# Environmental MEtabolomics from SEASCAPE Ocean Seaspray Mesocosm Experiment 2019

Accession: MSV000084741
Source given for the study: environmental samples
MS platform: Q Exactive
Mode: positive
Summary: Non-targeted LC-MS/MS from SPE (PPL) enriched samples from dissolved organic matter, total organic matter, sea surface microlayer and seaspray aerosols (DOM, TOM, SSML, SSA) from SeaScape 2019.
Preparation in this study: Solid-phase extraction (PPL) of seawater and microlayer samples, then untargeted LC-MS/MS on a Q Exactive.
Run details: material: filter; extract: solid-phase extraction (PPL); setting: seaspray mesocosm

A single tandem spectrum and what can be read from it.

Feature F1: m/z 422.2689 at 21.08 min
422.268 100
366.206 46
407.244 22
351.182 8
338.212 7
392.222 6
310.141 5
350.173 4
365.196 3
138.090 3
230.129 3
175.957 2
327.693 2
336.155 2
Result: Best ion formula, uncertain: C27H36NO3+. (p = 0.79).
Annotated peaks: m/z 422.268 C27H36NO3+ precursor | m/z 407.244 C26H33NO3+• | m/z 392.222 C25H30NO3+ (C2H6 lost) | m/z 366.206 C23H28NO3+ (C4H8 lost) | m/z 351.182 C22H25NO3+•
